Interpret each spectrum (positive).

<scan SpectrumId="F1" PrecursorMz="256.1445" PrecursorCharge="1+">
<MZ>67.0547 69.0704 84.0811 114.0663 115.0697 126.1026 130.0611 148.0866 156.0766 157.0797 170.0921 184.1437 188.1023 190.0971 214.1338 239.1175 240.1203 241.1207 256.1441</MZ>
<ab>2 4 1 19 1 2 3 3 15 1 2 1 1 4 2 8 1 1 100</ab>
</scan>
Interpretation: Fragments with one fitting formula: 148.0866 C8H10N3+, 69.0704 C5H9+, 67.0547 C5H7+. No formula scored well. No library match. Eluted at 129 s.

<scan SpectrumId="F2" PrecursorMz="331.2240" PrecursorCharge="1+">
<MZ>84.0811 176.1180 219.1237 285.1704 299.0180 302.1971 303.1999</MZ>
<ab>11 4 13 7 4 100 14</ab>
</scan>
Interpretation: Fragments with one fitting formula: 84.0811 C5H10N+. No formula scored well. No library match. Eluted at 129 s.

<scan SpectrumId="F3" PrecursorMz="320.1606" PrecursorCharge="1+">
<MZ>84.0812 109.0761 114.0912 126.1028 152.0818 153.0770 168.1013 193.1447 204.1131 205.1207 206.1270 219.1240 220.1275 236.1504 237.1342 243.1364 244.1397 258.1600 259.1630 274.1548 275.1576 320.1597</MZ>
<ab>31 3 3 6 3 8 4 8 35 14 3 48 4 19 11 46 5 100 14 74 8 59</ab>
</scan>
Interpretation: Fragments with one fitting formula: 153.0770 C6H9N4O+, 84.0812 C5H10N+. No formula scored well. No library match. Eluted at 138 s.

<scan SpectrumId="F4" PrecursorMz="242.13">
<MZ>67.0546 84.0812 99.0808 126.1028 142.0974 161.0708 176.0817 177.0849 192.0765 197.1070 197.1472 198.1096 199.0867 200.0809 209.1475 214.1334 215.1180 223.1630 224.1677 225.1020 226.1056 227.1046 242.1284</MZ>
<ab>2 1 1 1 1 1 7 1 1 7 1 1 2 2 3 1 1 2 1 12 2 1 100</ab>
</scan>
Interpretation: Fragments with one fitting formula: 99.0808 C6H11O+, 84.0812 C5H10N+, 67.0546 C5H7+. No formula scored well. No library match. Eluted at 133 s.

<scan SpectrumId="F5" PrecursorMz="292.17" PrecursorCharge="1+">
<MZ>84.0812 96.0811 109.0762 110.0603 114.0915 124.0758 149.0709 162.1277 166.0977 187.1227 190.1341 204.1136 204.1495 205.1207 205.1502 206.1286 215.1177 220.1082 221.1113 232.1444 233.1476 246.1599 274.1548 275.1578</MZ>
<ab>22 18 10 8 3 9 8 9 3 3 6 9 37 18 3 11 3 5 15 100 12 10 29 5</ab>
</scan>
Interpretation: Fragments with one fitting formula: 110.0603 C6H8NO+, 96.0811 C6H10N+, 84.0812 C5H10N+. No formula scored well. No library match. Eluted at 134 s.

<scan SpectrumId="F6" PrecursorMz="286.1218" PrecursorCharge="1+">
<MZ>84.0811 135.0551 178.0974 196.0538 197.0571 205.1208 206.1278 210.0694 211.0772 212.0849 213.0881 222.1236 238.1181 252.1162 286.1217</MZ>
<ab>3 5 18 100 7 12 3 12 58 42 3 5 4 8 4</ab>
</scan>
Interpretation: No formula scored well. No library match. Eluted at 126 s.

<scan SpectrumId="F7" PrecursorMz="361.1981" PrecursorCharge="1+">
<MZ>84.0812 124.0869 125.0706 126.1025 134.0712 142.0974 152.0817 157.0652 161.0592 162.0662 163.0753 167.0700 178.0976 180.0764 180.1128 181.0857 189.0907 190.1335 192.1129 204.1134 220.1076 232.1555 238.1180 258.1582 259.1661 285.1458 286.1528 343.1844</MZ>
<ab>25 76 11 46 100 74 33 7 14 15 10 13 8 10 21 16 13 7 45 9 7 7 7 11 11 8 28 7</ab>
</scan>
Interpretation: Fragments with one fitting formula: 152.0817 C7H10N3O+, 142.0974 C6H12N3O+, 134.0712 C7H8N3+, 124.0869 C6H10N3+, 84.0812 C5H10N+. No formula scored well. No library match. Eluted at 133 s.

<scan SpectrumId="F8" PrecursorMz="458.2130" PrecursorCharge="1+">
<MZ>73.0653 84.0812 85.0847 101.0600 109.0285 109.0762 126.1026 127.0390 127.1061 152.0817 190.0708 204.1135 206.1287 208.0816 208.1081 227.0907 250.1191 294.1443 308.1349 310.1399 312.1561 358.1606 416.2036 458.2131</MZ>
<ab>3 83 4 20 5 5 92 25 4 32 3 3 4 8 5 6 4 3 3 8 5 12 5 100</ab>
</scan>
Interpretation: Fragments with one fitting formula: 152.0817 C7H10N3O+, 127.0390 C6H7O3+, 109.0762 C6H9N2+, 109.0285 C6H5O2+, 101.0600 C5H9O2+, 84.0812 C5H10N+. No formula scored well. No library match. Eluted at 137 s.

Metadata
Source: Euphorbiaceae
Instrument: Q-Exactive Plus
Preparation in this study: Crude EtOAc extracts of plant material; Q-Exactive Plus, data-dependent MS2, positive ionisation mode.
This injection: setting: New Caledonia; method: Q-Exactive Plus, ddMS2, positive mode; extract: ethyl acetate; material: plant crude extract
Study: New Caledonian Euphorbiaceae part1
Tags: euphorbiaceae, new-caledonia
Repository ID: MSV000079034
